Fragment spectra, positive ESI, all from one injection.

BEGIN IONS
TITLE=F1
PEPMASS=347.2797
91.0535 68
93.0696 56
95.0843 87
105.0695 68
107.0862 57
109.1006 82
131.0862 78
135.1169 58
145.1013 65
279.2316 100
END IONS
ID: Composition C19H39O5+; not identified further. Class: Fatty Acyls. This scan alone may not settle the call. Retention time: 323 s.
Fragment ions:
91.0535 C7H7+
93.0696 C7H9+
95.0843 C7H11+
105.0695 C8H9+
107.0862 C8H11+
109.1006 C8H13+
131.0862 C10H11+
135.1169 C10H15+
145.1013 C11H13+
279.2316 C18H31O2+ (loss of CH8O3)

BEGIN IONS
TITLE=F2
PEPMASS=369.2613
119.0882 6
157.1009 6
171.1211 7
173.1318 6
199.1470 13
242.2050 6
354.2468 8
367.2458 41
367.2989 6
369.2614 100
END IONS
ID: Ion formula probably C21H37O5+. This scan alone may not settle the call. Retention time: 324 s.

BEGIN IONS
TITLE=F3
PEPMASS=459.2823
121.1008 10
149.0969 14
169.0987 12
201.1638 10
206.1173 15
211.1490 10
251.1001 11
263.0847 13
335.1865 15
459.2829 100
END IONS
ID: Ion formula probably C24H40N2NaO5+. This ion alone may not settle the call. Retention time: 324 s.
Fragment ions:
121.1008 C9H13+
149.0969 C10H13O+
201.1638 C15H21+
206.1173 C12H16NO2+
211.1490 C16H19+
251.1001 C10H16N2NaO4+
335.1865 C19H27O5+
459.2829 C24H40N2NaO5+ precursor

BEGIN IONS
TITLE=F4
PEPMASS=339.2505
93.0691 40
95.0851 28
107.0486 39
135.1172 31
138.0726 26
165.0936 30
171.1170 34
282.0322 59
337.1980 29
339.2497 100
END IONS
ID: Ion formula probably C20H35O4+. This scan alone may not settle the call. Much of the strong signal is not assigned to this ion. Retention time: 329 s.

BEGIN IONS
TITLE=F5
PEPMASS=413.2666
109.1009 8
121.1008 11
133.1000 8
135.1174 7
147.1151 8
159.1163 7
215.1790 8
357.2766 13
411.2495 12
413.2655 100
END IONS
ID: Ion C24H38NaO4+, likely [M+Na]+ of C24H38O4; structure open. Class: Steroids and steroid derivatives. Retention time: 333 s.
Fragment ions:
109.1009 C8H13+
121.1008 C9H13+
135.1174 C10H15+
159.1163 C12H15+
215.1790 C16H23+
413.2655 C24H38NaO4+ precursor
Chance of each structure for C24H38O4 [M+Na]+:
27% Apocholic acid, CC(CCC(=O)O)C1CCC2=C3CCC4CC(O)CCC4(C)C3CC(O)C21C
3% 3alpha,12beta-Dihydroxy-5beta-chol-9(11)-en-24-oic Acid, CC(CCC(=O)O)C1CCC2C3CCC4CC(O)CCC4(C)C3=CC(O)C12C
70% none of these

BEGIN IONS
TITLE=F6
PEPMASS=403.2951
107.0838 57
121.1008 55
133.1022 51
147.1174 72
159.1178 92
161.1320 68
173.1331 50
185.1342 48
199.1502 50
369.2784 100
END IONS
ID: Ion formula probably C24H39N2O3+. This ion alone may not settle the call. Retention time: 336 s.
Fragment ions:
121.1008 C9H13+
133.1022 C10H13+
147.1174 C11H15+
159.1178 C12H15+
161.1320 C12H17+
173.1331 C13H17+
185.1342 C14H17+

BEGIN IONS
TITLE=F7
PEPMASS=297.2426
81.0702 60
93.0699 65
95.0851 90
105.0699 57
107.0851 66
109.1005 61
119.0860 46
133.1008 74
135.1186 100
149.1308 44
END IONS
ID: Composition C18H33O3+; not identified further. Retention time: 337 s.
Fragment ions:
81.0702 C6H9+
93.0699 C7H9+
95.0851 C7H11+
105.0699 C8H9+
107.0851 C8H11+
109.1005 C8H13+
119.0860 C9H11+
133.1008 C10H13+

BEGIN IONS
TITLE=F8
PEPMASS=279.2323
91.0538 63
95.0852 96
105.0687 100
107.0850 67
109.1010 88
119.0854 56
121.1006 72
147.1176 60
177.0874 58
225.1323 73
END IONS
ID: Composition C18H31O2+; not identified further. Much of the strong signal is not assigned to this ion. Retention time: 338 s.

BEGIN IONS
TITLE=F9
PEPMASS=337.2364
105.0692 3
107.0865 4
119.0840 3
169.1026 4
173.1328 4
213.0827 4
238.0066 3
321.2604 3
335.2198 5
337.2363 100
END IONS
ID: Composition C20H33O4+; not identified further. Retention time: 338 s.

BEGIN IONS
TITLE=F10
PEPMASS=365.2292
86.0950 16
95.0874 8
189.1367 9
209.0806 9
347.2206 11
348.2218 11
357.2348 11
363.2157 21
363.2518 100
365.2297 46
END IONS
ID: Neutral losses: H2O to 347.2206. No confident formula. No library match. Retention time: 346 s.

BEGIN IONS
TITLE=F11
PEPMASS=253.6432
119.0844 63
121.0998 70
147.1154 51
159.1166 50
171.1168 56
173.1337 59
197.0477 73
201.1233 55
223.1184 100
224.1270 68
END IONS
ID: No confident formula. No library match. Retention time: 346 s.

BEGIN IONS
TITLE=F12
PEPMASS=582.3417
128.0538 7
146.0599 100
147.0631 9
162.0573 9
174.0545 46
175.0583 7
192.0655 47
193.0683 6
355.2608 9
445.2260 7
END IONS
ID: Ion C34H48NO7+, likely [M+H]+ of C34H47NO7; structure open. Class: Steroids and steroid derivatives. This scan alone may not settle the call. Retention time: 347 s.
Fragment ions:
146.0599 C9H8NO+
174.0545 C10H8NO2+
192.0655 C10H10NO3+
355.2608 C24H35O2+
445.2260 C25H33O7+
Chance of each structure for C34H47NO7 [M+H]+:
15% CC(CCC(=O)O)C1CCC2C3C(O)CC4CC(OC(=O)CC5C(=O)Nc6ccccc65)CCC4(C)C3CC(O)C12C (in silico)
85% none of these

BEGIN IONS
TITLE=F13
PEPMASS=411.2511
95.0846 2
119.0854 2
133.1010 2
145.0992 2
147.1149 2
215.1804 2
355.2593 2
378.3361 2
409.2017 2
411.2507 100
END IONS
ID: Ion formula probably C24H36NaO4+. Retention time: 348 s.
Fragment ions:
95.0846 C7H11+
119.0854 C9H11+
133.1010 C10H13+
215.1804 C16H23+
355.2593 C22H36NaO2+ (loss of C2O2)
411.2507 C24H36NaO4+ precursor

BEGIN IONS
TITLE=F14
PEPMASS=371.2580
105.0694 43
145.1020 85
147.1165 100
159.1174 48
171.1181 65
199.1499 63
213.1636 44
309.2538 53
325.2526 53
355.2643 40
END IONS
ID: Tentatively 3,12-Diketocholanic acid, CC(CCC(=O)O)C1CCC2C3CCC4CC(=O)CCC4(C)C3CC(=O)C12C or a related isomer (C24H36O4, [M+H-H2O]+). This scan alone may not settle the call. Retention time: 348 s.
Fragment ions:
105.0694 C8H9+
145.1020 C11H13+
147.1165 C11H15+
159.1174 C12H15+
171.1181 C13H15+
199.1499 C15H19+
213.1636 C16H21+
325.2526 C23H33O+ (loss of CH2O2)
Chance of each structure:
34% 3,12-Diketocholanic acid, CC(CCC(=O)O)C1CCC2C3CCC4CC(=O)CCC4(C)C3CC(=O)C12C as [M+H-H2O]+
6% 3-alpha-7-beta-12-keto, CC(CCC(=O)O)C1CCC2C3C(O)CC4CC(O)CCC4(C)C3CC(=O)C12C as [M+H-2H2O]+
3% 7,12-Dioxo-5beta-cholan-24-oic acid, CC(CCC(=O)O)C1CCC2C3C(=O)CC4CCCCC4(C)C3CC(=O)C12C as [M+H-H2O]+
57% none of these

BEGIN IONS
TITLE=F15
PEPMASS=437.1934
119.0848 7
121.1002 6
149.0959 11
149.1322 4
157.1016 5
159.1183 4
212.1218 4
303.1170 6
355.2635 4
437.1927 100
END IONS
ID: [M+Na]+ of C24H30O6; best candidate, uncertain: Eplerenone, COC(=O)C1CC2=CC(=O)CCC2(C)C23OC2CC2(C)C(CCC24CCC(=O)O4)C13. This scan alone may not settle the call. Retention time: 351 s.
Fragment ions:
119.0848 C9H11+
121.1002 C9H13+
149.0959 C10H13O+
149.1322 C11H17+
157.1016 C12H13+
159.1183 C12H15+
437.1927 C24H30NaO6+ precursor
Chance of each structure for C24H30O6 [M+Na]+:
54% Eplerenone, COC(=O)C1CC2=CC(=O)CCC2(C)C23OC2CC2(C)C(CCC24CCC(=O)O4)C13
46% none of these

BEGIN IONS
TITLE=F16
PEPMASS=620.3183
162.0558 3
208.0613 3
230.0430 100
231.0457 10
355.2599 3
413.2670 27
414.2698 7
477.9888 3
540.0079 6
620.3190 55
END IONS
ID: Formula candidates: C29H51NO11P+ (71% of fragment height). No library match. Retention time: 353 s.

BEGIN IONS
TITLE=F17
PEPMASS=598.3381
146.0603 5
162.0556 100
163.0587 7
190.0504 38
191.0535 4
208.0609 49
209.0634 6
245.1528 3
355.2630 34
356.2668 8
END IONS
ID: No confident formula. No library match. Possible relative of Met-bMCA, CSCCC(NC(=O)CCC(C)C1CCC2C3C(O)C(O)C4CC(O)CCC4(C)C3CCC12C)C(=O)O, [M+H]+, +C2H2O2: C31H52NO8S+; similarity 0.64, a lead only. Retention time: 354 s.

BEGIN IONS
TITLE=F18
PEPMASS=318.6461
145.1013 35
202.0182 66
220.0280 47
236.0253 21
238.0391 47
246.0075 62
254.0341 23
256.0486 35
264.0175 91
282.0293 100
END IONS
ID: No confident formula. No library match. Retention time: 354 s.

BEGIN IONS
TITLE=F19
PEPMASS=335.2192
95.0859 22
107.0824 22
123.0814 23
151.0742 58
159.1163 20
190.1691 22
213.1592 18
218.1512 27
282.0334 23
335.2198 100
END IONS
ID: Ion formula probably C18H32NaO4+. The call may need more than this one scan. Much of the strong signal is not assigned to this ion. Retention time: 355 s.

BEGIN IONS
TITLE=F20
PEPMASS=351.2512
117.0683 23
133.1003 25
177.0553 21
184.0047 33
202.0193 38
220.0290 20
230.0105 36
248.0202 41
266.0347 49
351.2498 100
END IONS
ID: No confident formula. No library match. Retention time: 356 s.

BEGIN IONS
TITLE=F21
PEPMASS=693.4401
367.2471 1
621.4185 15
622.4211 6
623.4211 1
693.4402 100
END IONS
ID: Ion formula probably C33H66NaO13+. This ion alone may not settle the call. Retention time: 357 s.

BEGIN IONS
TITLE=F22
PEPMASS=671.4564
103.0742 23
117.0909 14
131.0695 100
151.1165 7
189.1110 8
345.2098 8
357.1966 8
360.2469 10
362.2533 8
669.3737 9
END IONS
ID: Ion formula probably C33H67O13+. This scan alone may not settle the call. Retention time: 359 s.
Fragment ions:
103.0742 C5H11O2+
117.0909 C6H13O2+
131.0695 C6H11O3+
189.1110 C9H17O4+
Chance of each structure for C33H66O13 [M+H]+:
11% CC(O)COC(C)COC(C)COC(C)COC(C)COC(C)COC(C)COC(C)COC(C)COC(C)COCCC(=O)O
89% none of these

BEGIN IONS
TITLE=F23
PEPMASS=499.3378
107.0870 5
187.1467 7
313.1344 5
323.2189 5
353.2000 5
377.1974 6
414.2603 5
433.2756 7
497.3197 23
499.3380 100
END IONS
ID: Ion formula probably C29H48NaO5+. This scan alone may not settle the call. Retention time: 360 s.

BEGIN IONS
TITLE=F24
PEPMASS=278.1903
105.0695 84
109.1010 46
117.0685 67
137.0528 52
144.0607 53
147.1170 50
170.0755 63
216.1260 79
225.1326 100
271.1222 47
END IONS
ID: Ion formula probably C20H24N+. Much of the strong signal is not assigned to this ion. Retention time: 361 s.

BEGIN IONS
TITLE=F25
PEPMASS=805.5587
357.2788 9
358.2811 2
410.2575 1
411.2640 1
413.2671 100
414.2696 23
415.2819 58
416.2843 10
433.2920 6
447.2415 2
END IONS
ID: Tentatively CC(CCC(=O)O)C1CCC2C3C(O)CC4CC(OC(=O)CCC(C)C5CCC6C7C(O)CC8CC(O)CCC8(C)C7CC(O)C56C)CCC4(C)C3CCC12C or a related isomer (C48H78O8, [M+Na]+). This ion alone may not settle the call. Retention time: 365 s.

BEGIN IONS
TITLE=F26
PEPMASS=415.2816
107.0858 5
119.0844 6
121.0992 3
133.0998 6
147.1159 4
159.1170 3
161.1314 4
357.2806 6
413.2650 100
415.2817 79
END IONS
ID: Composition C24H40NaO4+; not identified further. Retention time: 366 s.

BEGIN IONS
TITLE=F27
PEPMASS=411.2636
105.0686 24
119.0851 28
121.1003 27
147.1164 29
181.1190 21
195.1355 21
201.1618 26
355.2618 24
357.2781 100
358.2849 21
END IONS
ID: No confident formula. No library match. Retention time: 367 s.

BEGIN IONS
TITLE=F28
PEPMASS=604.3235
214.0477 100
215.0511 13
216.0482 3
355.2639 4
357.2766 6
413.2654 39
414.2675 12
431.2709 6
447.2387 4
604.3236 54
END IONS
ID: Ion formula probably C34H47NNaO7+. Retention time: 370 s.
Fragment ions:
214.0477 C10H9NNaO3+
604.3236 C34H47NNaO7+ precursor
Chance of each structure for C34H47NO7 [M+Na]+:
23% CC(CCC(=O)O)C1CCC2C3C(O)CC4CC(OC(=O)CC5C(=O)Nc6ccccc65)CCC4(C)C3CC(O)C12C (in silico)
77% none of these

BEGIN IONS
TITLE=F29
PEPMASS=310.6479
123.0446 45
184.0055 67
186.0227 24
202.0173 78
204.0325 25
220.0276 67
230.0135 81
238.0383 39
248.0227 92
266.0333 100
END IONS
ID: No confident formula. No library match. Retention time: 372 s.

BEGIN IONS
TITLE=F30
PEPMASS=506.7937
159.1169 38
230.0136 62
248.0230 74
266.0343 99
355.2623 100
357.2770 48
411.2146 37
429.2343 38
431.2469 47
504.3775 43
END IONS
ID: Low-mass fragments fit 159.1169 C12H15+. No confident formula. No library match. Retention time: 373 s.

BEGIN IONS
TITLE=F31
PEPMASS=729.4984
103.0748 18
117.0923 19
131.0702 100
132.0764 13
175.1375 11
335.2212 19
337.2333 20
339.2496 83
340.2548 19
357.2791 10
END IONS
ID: Ion formula probably C36H73O14+. Retention time: 375 s.
Fragment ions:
103.0748 C5H11O2+
117.0923 C6H13O2+
131.0702 C6H11O3+
335.2212 C20H31O4+
357.2791 C24H37O2+
Chance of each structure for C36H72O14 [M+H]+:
17% CC(O)COC(C)COC(C)COC(C)COC(C)COC(C)COC(C)COC(C)COC(C)COC(C)COC(C)COCCC(=O)O
11% CC(O)COC(C)COC(C)COC(C)COC(C)COC(C)COC(C)COC(C)COC(C)COC(C)COC(C)COC(C)C(=O)O (in silico)
72% none of these

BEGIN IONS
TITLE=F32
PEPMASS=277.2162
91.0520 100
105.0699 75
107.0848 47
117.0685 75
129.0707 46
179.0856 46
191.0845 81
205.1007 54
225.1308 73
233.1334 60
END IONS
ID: Ion formula probably C18H29O2+. Much of the strong signal is not assigned to this ion. Retention time: 376 s.

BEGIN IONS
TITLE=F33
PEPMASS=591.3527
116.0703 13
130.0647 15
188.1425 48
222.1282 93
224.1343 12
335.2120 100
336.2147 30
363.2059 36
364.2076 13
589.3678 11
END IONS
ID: Ion formula probably C34H47N4O5+. Retention time: 377 s.
Fragment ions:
116.0703 C5H10NO2+
130.0647 C9H8N+
188.1425 C13H18N+
222.1282 C16H16N+
335.2120 C22H27N2O+

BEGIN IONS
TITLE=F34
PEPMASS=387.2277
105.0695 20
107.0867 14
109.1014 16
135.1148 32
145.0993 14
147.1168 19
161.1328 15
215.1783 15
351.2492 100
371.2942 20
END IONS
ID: Neutral losses: HCl to 351.2492. Low-mass fragments fit 161.1328 C12H17+, 147.1168 C11H15+, 109.1014 C8H13+, 107.0867 C8H11+. No confident formula. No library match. Retention time: 384 s.

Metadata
Organism: Mus musculus
MS platform: maXis
Treatment: 2FL in drinking water
Time: d1 before treatment
Method: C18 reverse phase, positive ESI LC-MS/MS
Treatment stage: Pre-treatment
Material: feces
MassIVE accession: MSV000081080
